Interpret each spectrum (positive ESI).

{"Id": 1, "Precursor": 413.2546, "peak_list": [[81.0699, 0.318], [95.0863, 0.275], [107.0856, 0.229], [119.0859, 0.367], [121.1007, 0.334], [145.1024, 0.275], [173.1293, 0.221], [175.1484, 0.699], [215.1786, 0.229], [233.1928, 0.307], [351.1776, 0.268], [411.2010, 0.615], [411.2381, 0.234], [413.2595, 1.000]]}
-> By mass alone: 121.1007 C9H13+, 119.0859 C9H11+, 107.0856 C8H11+, 81.0699 C6H9+. Retention 209 s.

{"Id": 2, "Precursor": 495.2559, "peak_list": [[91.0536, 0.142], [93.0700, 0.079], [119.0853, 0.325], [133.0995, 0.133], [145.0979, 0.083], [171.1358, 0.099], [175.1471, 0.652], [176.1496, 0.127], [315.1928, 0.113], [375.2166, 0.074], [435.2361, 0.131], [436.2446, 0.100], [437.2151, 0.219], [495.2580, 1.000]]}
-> Mass differences fit C6H12O6 to 315.1928. By mass alone: 119.0853 C9H11+, 93.0700 C7H9+, 91.0536 C7H7+. Commonly read as 91.0536 (benzyl or tropylium), though other structures fit. Retention 209 s.

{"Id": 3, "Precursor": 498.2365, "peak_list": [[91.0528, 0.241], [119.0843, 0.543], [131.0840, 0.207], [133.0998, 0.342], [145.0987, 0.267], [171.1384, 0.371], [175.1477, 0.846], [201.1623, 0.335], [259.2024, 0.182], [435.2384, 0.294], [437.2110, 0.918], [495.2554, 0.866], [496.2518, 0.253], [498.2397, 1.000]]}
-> By mass alone: 133.0998 C10H13+, 119.0843 C9H11+. Retention 213 s.

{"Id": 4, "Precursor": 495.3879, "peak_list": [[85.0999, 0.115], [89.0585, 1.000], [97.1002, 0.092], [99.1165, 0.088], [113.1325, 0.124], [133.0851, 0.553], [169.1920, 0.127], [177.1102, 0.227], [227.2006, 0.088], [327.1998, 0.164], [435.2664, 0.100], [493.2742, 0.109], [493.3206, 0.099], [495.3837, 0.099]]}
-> Ion C26H55O8+, likely [M+H]+ of C26H54O8; structure open. Likely class: Organooxygen compounds. Confidence 0.82. Retention 276 s.
Fragment ions: 495.3837: precursor; 327.1998: C14H31O8+; 227.2006: C14H27O2+; 133.0851: C6H13O3+; 113.1325: C8H17+; 99.1165: C7H15+; 97.1002: C7H13+; 89.0585: C4H9O2+; 85.0999: C6H13+
Structure candidates for C26H54O8 [M+H]+, most likely first: Dodecylheptaglycol, CCCCCCCCCCCCOCCOCCOCCOCCOCCOCCOCCO (38%); CCCCCCOCCOCCOCCOCCOCCOCCOCCOCCCCCC (3%); other (59%)

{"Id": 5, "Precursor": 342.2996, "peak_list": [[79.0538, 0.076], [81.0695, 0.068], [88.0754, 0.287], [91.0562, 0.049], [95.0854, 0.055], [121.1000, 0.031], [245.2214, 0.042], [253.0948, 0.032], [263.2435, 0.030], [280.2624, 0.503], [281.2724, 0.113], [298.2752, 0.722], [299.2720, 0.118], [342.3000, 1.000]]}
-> Ion formula probably C20H40NO3+. This scan alone may not settle the call. Retention 288 s.

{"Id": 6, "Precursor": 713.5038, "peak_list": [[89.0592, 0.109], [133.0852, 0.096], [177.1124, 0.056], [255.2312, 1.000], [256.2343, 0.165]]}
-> Likely CCCCCCCCCCCCCC(=O)OCCOCCOCCOCCOCCOCCOCCOCCOCCOCCOCCO or a close isomer (C36H72O13, [M+H]+). Confidence 0.72. Retention 289 s.
Fragment ions: 255.2312: C16H31O2+; 177.1124: C8H17O4+; 133.0852: C6H13O3+; 89.0592: C4H9O2+
Structure candidates for C36H72O13 [M+H]+, most likely first: CCCCCCCCCCCCCC(=O)OCCOCCOCCOCCOCCOCCOCCOCCOCCOCCOCCO (72%); other (28%)

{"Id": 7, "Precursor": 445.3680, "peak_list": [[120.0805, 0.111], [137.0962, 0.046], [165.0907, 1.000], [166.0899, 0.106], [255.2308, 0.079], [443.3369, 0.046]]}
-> Candidate ion formulas, none certain: C29H49O3+ (score 0.75, explains 41%). Assuming C29H49O3+: main product ions: 255.2308 C16H31O2+, 165.0907 C10H13O2+, 137.0962 C9H13O+. Retention 304 s.

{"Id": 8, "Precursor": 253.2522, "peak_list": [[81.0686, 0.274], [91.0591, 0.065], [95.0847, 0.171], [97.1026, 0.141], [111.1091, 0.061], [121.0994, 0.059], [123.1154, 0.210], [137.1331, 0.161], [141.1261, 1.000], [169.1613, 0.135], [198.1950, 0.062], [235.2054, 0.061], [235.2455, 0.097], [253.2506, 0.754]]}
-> Ion C17H33O+, likely [M+H]+ of C17H32O; structure open. This scan alone may not settle the call. Confidence 0.72. Retention 306 s.
Fragment ions: 253.2506: precursor; 141.1261: C9H17O+; 123.1154: C9H15+; 95.0847: C7H11+; 81.0686: C6H9+

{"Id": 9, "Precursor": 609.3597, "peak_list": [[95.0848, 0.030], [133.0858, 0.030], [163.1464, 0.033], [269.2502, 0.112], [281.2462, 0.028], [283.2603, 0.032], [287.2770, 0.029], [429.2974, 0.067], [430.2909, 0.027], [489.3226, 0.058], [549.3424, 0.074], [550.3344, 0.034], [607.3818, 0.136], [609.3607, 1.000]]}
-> Mass differences fit C6H12O6 to 429.2974. By mass alone: 133.0858 C6H13O3+, 95.0848 C7H11+. Commonly read as 133.0858 (polyethylene glycol unit), though other structures fit. Retention 315 s.

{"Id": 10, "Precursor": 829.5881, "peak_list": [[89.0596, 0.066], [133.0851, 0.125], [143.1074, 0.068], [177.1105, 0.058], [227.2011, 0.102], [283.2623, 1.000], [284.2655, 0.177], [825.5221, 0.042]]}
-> Tentatively CCCCCCCCCCCCCCCC(=O)OCCOCCOCCOCCOCCOCCOCCOCCOCCOCCOCCOCCOCCO or a related isomer (C42H84O15, [M+H]+). Confidence 0.63. Retention 321 s.
Fragment ions: 283.2623: C18H35O2+; 177.1105: C8H17O4+; 133.0851: C6H13O3+; 89.0596: C4H9O2+
Structure candidates for C42H84O15 [M+H]+, most likely first: CCCCCCCCCCCCCCCC(=O)OCCOCCOCCOCCOCCOCCOCCOCCOCCOCCOCCOCCOCCO (63%); other (37%)

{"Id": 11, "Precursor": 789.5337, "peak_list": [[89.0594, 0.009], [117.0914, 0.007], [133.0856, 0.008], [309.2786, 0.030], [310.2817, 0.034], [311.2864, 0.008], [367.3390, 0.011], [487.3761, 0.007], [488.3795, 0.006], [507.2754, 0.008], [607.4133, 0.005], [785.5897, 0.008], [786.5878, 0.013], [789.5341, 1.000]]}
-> By mass alone: 133.0856 C6H13O3+, 117.0914 C6H13O2+, 89.0594 C4H9O2+. Commonly read as 133.0856 (polyethylene glycol unit), 89.0594 (polyethylene glycol unit), though other structures fit. Retention 330 s.

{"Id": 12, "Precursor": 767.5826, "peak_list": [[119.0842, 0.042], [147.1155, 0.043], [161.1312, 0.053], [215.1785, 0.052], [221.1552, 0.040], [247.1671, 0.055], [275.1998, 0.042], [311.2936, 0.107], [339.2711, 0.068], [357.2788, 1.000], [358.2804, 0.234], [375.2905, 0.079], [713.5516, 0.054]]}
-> Tentatively CC(CCC(=O)OC1CCC2(C)C(CCC3C2CC(O)C2(C)C(C(C)CCC(=O)O)CCC32)C1)C1CCC2C3CCC4CC(O)CCC4(C)C3CC(O)C12C or a related isomer (C48H78O7, [M+H]+). Confidence 0.52. Retention 390 s.
Fragment ions: 713.5516: C48H73O4+ (loss of 3 H2O); 357.2788: C24H37O2+; 311.2936: C20H39O2+; 275.1998: C18H27O2+; 247.1671: C16H23O2+; 215.1785: C16H23+; 161.1312: C12H17+; 147.1155: C11H15+; 119.0842: C9H11+
Structure candidates for C48H78O7 [M+H]+, most likely first: CC(CCC(=O)OC1CCC2(C)C(C1)CC(O)C1C2CCC2(C)C(C(C)CCC(=O)O)CCC12)C1CCC2C3C(O)CC4CC(O)CCC4(C)C3CCC12C (12%); CC(CCC(=O)OC1CCC2(C)C(CCC3C2CC(O)C2(C)C(C(C)CCC(=O)O)CCC32)C1)C1CCC2C3CCC4CC(O)CCC4(C)C3CC(O)C12C (8%); CC(CCC(=O)O)C1CCC2C3C(O)CC4CC(OC(=O)CCC(C)C5CCC6C7CCC8CC(O)CCC8(C)C7CC(O)C56C)CCC4(C)C3CCC12C (3%); CC(CCC(=O)OC1CCC2(C)C(C1)CC(O)C1C2CCC2(C)C(C(C)CCC(=O)O)CCC12)C1CCC2C3CC(O)C4CC(O)CCC4(C)C3CCC12C (3%); CC(CCC(=O)OC1CC2CC(O)CCC2(C)C2CCC3(C)C(C(C)CCC(=O)O)CCC3C12)C1CCC2C3C(O)CC4CC(O)CCC4(C)C3CCC12C (3%); other (71%)

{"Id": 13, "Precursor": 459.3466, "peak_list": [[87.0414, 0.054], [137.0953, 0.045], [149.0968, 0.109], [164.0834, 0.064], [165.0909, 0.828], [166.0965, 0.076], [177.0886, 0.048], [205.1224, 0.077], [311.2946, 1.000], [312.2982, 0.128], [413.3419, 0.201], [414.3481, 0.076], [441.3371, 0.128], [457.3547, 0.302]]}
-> Ion C29H47O4+, likely [M+H]+ of C29H46O4; structure open. Likely class: Prenol lipids. Confidence 0.86. Retention 395 s.
Fragment ions: 441.3371: C29H45O3+ (loss of H2O); 413.3419: C28H45O2+ (loss of CH2O2); 311.2946: C20H39O2+; 205.1224: C13H17O2+; 165.0909: C10H13O2+; 137.0953: C9H13O+
Structure candidates for C29H46O4 [M+H]+, most likely first: CC(=CCCC(C)CCCC(C)CCCC1(C)CCc2c(C)c(O)c(C)c(C)c2O1)C(=O)O (in silico) (8%); Cc1c(C)c2c(c(C=O)c1O)CCC(C)(C(=O)CCC(C)CCCC(C)CCCC(C)C)O2 (5%); other (87%)

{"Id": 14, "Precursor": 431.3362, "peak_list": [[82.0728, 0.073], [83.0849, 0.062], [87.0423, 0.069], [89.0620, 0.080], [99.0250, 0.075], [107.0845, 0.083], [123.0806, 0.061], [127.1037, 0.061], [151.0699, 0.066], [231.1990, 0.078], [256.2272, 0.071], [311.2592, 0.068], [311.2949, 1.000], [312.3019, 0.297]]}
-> Ion formula probably C24H47O6+. Confidence 0.60. Retention 401 s.
Fragment ions: 311.2949: C20H39O2+; 123.0806: C8H11O+; 107.0845: C8H11+; 83.0849: C6H11+

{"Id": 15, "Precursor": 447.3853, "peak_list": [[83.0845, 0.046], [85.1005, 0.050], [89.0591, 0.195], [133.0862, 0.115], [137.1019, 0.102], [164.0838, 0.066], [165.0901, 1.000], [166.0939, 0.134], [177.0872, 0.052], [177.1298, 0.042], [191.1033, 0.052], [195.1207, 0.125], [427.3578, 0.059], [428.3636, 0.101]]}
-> By mass alone: 133.0862 C6H13O3+, 89.0591 C4H9O2+, 85.1005 C6H13+. Commonly read as 89.0591 (polyethylene glycol unit), though other structures fit. Retention 424 s.

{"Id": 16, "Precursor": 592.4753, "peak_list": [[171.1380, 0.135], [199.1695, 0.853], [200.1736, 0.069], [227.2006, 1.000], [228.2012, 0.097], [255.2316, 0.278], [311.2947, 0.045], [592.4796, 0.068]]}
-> Candidate ion formulas, none certain: C32H66NO8+ (score 0.14, explains 67%); C39H62NO3+ (score 0.13, explains 67%). By mass alone: 171.1380 C10H19O2+. Retention 436 s.

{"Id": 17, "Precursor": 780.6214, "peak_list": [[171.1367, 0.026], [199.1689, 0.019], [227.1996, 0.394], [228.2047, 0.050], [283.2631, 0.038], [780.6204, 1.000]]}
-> Ion formula probably C42H86NO11+. Confidence 0.57. Retention 439 s.
Fragment ions: 780.6204: precursor; 283.2631: C18H35O2+; 227.1996: C14H27O2+; 199.1689: C12H23O2+; 171.1367: C10H19O2+
Structure candidates for C42H82O11 [M+NH4]+, most likely first: CCCCCCCCCCCCCC(=O)OCCOCCOCCOCCOCCOCCOCCOCCOC(=O)CCCCCCCCCCC (in silico) (14%); other (86%)

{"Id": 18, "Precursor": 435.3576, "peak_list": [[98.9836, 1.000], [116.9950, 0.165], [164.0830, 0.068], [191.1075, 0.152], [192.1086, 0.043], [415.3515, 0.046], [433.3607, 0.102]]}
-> Tentatively Tris(2-ethylhexyl)phosphate, CCCCC(CC)COP(=O)(OCC(CC)CCCC)OCC(CC)CCCC or a related isomer (C24H51O4P, [M+H]+). Likely class: Organic phosphoric acids and derivatives. This scan alone may not settle the call. Confidence 0.52. Retention 451 s.
Fragment ions: 98.9836: H4O4P+
Structure candidates for C24H51O4P [M+H]+, most likely first: Tris(2-ethylhexyl)phosphate, CCCCC(CC)COP(=O)(OCC(CC)CCCC)OCC(CC)CCCC (29%); didodecyl hydrogen phosphate, CCCCCCCCCCCCOP(=O)(O)OCCCCCCCCCCCC (5%); trioctyl phosphate, CCCCCCCCOP(=O)(OCCCCCCCC)OCCCCCCCC (4%); other (62%)

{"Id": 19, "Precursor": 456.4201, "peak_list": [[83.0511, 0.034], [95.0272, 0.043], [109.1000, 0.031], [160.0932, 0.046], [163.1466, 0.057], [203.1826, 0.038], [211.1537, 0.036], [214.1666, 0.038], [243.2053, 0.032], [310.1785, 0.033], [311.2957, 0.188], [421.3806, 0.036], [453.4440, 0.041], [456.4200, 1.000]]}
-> Mass differences fit H2O + NH3 to 421.3806. By mass alone: 163.1466 C12H19+, 109.1000 C8H13+. Retention 451 s.

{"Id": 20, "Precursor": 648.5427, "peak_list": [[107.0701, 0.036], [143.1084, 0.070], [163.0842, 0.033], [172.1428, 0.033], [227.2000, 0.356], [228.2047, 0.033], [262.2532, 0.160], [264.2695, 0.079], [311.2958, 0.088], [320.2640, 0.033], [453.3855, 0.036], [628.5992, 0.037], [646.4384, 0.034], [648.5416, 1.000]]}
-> By mass alone: 172.1428 C8H18N3O+, 107.0701 C4H11O3+. Retention 466 s.

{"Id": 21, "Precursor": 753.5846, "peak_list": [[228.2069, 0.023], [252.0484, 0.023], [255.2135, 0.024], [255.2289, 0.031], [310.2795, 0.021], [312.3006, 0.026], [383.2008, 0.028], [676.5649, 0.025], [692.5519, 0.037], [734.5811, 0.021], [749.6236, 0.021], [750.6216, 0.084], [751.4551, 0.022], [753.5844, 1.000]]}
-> Not annotated. Retention 550 s.

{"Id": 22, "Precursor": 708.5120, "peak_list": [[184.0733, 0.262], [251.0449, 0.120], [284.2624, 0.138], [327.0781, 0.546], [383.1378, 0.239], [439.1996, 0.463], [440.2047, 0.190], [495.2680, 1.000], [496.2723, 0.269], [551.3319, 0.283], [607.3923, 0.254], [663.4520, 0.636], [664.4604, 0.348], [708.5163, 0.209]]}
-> Mass differences fit C2H7N to 663.4520. Retention 554 s.

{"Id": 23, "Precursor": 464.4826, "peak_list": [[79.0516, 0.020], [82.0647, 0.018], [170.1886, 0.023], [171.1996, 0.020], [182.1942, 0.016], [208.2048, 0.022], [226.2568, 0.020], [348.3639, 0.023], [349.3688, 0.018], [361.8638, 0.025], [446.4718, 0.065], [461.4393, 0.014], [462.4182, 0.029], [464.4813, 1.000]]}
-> Ion formula probably C31H62NO+. Retention 566 s.

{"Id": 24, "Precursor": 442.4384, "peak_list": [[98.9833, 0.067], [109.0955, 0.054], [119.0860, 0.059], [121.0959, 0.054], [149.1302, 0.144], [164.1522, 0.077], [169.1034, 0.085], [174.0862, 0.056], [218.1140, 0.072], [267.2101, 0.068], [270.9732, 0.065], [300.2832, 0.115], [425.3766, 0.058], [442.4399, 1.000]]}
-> By mass alone: 174.0862 C6H12N3O3+, 121.0959 C4H13N2O2+. Retention 711 s.

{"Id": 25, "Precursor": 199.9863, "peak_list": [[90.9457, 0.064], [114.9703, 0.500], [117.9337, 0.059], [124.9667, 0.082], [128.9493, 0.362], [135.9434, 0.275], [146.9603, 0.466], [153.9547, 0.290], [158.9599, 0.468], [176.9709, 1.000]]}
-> Reads as inorganic or metal-containing ion. Confidence 0.80. Retention 781 s.

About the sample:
Source: Homo sapiens
MS platform: maXis
Study design: Fecal swab extracts from American Gut participants were profiled by untargeted LC-MS/MS. The design compares people who eat more than 30 types of plants per week with those who eat fewer than 10.
Sample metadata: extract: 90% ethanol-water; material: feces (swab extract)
Dataset: AMG Veg 500 09222016
Repository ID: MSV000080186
